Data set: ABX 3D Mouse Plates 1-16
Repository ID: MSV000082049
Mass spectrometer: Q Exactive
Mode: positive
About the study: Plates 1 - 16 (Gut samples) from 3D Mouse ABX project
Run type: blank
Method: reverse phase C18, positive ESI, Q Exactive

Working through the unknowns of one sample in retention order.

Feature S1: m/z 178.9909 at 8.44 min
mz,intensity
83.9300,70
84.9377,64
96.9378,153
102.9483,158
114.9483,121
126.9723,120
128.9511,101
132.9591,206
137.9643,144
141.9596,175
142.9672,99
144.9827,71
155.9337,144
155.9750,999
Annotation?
Reads as inorganic or metal-containing ion. (p = 0.80)

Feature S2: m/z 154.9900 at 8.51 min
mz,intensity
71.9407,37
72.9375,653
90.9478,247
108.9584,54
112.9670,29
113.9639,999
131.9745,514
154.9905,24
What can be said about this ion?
Reads as inorganic or metal-containing ion. (p = 0.80)

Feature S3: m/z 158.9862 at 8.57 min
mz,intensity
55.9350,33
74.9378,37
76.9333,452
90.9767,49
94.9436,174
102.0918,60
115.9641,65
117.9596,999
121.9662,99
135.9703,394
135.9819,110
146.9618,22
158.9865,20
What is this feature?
Reads as inorganic or metal-containing ion. (p = 0.80)

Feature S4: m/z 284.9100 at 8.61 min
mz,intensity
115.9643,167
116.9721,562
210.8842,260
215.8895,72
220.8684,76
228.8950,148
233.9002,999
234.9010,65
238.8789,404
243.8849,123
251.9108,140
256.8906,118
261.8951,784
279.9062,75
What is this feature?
Reads as inorganic or metal-containing ion. (p = 0.80)

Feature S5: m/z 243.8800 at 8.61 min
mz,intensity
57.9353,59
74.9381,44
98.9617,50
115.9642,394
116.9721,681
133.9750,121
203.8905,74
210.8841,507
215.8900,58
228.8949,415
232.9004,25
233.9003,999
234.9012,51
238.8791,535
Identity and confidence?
Reads as inorganic or metal-containing ion. (p = 0.80)

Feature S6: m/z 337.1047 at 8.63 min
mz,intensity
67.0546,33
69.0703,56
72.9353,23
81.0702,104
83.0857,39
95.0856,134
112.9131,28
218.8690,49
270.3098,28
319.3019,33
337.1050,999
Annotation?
Likely formula C18H18O5 ([M+Na]+, ion C18H18NaO5+). This scan alone may not settle the call. (p = 0.76).
Annotated peaks: 67.0546 C5H7+ | 69.0703 C5H9+ | 81.0702 C6H9+ | 83.0857 C6H11+ | 95.0856 C7H11+ | 337.1050 C18H18NaO5+ (precursor)

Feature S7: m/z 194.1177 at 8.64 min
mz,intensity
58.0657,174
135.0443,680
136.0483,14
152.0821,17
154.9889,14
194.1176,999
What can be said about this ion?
[M]+ of C11H16NO2; best candidate, uncertain: (4-carboxyphenyl)methyl-trimethylazanium, C[N+](C)(C)Cc1ccc(C(=O)O)cc1. (p = 0.57).
Annotated peaks: 58.0657 C3H8N+ | 135.0443 C8H7O2+ loss of C3H9N | 194.1176 C11H16NO2+ (precursor)
Possible structures for C11H16NO2 [M]+ (probability): 0.57 (4-carboxyphenyl)methyl-trimethylazanium, C[N+](C)(C)Cc1ccc(C(=O)O)cc1 | 0.06 (3-carboxyphenyl)methyl-trimethylazanium, C[N+](C)(C)Cc1cccc(C(=O)O)c1 | 0.37 not listed

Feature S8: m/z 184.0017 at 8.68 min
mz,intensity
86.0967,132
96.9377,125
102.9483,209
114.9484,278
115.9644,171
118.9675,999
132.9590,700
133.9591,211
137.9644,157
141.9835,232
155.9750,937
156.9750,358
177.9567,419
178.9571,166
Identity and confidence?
Reads as inorganic or metal-containing ion. (p = 0.80)

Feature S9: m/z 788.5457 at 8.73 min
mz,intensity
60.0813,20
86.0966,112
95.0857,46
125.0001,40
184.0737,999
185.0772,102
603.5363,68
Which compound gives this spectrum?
Likely the lipid PS 36:2 (C42H78NO10P, [M+H]+). (p = 0.86).
Annotated peaks: 86.0966 C5H12N+ | 95.0857 C7H11+ | 125.0001 C2H6O4P+ | 184.0737 C5H15NO4P+ | 603.5363 C39H71O4+

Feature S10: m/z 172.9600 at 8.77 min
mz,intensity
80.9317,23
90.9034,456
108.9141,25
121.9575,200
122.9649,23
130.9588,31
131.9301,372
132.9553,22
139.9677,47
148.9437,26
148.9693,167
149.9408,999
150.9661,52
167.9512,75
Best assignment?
Reads as inorganic or metal-containing ion. (p = 0.80)

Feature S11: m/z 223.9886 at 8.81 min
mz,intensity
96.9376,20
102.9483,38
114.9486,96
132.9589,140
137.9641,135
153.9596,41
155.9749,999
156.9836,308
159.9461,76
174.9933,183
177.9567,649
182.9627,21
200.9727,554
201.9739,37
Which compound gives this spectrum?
Reads as inorganic or metal-containing ion. (p = 0.80)

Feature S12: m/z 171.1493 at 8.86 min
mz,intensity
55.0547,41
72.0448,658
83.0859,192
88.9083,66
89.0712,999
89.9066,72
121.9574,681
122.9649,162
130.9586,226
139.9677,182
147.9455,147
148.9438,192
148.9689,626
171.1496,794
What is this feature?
Likely formula C9H18N2O ([M+H]+, ion C9H19N2O+).

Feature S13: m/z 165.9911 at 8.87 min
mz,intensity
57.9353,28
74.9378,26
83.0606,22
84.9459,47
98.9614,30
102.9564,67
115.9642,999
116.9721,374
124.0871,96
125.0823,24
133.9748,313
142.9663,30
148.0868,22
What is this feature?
Reads as inorganic or metal-containing ion. (p = 0.80)

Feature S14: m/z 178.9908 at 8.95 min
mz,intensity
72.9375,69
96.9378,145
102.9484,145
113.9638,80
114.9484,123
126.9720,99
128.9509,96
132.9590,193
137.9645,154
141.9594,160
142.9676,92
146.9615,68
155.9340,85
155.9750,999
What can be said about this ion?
Reads as inorganic or metal-containing ion. (p = 0.80)

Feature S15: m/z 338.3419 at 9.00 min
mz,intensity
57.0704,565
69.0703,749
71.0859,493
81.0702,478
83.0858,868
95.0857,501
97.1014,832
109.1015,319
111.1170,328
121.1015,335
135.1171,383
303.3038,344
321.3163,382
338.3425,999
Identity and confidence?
Likely formula C22H43NO ([M+H]+, ion C22H44NO+). (p = 0.95).
Annotated peaks: 57.0704 C4H9+ | 69.0703 C5H9+ | 71.0859 C5H11+ | 81.0702 C6H9+ | 83.0858 C6H11+ | 95.0857 C7H11+ | 97.1014 C7H13+ | 109.1015 C8H13+ | 111.1170 C8H15+ | 121.1015 C9H13+ | 135.1171 C10H15+ | 303.3038 C22H39+ loss of H2O + NH3 | 321.3163 C22H41O+ loss of NH3 | 338.3425 C22H44NO+ (precursor)

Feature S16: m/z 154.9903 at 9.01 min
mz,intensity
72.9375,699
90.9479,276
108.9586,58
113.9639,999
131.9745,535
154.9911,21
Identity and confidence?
Reads as inorganic or metal-containing ion. (p = 0.80)

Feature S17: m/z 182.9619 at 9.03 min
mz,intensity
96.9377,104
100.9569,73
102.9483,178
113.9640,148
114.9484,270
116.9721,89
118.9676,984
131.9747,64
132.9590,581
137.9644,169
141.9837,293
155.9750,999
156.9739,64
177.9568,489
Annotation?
Reads as inorganic or metal-containing ion. (p = 0.80)

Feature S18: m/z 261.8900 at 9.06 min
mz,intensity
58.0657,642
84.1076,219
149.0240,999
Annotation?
Reads as inorganic or metal-containing ion. This scan alone may not settle the call. (p = 0.78)

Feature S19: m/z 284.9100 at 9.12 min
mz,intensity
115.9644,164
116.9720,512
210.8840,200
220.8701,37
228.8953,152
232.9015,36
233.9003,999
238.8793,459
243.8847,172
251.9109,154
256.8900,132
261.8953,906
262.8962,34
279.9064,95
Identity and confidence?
Reads as inorganic or metal-containing ion. (p = 0.80)

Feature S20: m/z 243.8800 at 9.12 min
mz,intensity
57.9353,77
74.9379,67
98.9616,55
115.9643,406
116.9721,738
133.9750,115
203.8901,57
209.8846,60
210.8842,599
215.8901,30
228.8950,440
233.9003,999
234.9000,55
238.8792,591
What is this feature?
Reads as inorganic or metal-containing ion. (p = 0.80)

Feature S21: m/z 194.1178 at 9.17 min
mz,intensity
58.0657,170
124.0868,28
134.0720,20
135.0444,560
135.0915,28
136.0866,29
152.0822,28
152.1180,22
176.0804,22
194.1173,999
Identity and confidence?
[M]+ of C11H16NO2; best candidate, uncertain: (4-carboxyphenyl)methyl-trimethylazanium, C[N+](C)(C)Cc1ccc(C(=O)O)cc1. (p = 0.56).
Annotated peaks: 58.0657 C3H8N+ | 135.0444 C8H7O2+ loss of C3H9N | 194.1173 C11H16NO2+ (precursor)
Possible structures for C11H16NO2 [M]+ (probability): 0.56 (4-carboxyphenyl)methyl-trimethylazanium, C[N+](C)(C)Cc1ccc(C(=O)O)cc1 | 0.06 (3-carboxyphenyl)methyl-trimethylazanium, C[N+](C)(C)Cc1cccc(C(=O)O)c1 | 0.38 not listed

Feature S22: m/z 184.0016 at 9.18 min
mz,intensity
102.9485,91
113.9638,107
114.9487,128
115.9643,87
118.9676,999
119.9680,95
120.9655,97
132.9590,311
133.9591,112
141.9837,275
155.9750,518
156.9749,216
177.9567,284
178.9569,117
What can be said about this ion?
Reads as inorganic or metal-containing ion. (p = 0.80)

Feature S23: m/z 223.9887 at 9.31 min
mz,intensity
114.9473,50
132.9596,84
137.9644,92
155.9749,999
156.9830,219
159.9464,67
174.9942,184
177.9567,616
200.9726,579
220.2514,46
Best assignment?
Reads as inorganic or metal-containing ion. (p = 0.80)

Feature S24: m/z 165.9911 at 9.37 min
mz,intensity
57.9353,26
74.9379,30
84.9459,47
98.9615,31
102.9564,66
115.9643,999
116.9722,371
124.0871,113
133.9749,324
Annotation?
Reads as inorganic or metal-containing ion. (p = 0.80)

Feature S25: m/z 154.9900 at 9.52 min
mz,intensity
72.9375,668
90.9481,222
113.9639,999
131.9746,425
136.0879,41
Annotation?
Reads as inorganic or metal-containing ion. (p = 0.80)

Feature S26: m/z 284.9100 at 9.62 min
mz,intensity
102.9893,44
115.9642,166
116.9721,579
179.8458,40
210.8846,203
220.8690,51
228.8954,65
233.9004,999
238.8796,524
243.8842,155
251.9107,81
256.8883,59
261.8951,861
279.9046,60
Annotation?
Reads as inorganic or metal-containing ion. (p = 0.80)

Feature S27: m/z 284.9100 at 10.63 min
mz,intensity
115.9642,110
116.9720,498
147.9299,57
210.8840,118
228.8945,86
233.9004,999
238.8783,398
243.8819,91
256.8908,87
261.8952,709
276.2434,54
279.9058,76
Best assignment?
Reads as inorganic or metal-containing ion. (p = 0.80)

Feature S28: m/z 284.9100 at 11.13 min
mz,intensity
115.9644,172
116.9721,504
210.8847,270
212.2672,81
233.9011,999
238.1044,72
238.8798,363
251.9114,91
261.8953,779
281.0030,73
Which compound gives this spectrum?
Reads as inorganic or metal-containing ion. (p = 0.80)

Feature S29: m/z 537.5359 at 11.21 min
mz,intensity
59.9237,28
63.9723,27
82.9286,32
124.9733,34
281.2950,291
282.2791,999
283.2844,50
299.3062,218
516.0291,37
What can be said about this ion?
[M+H]+ of C34H68N2O2; a weak lead is N-[2-(hexadecanoylamino)ethyl]hexadecanamide, CCCCCCCCCCCCCCCC(=O)NCCNC(=O)CCCCCCCCCCCCCCC or something close to it. (p = 0.53).
Annotated peaks: 281.2950 C18H37N2+ | 282.2791 C18H36NO+ | 299.3062 C18H39N2O+
Possible structures for C34H68N2O2 [M+H]+ (probability): 0.53 N-[2-(hexadecanoylamino)ethyl]hexadecanamide, CCCCCCCCCCCCCCCC(=O)NCCNC(=O)CCCCCCCCCCCCCCC | 0.47 not listed
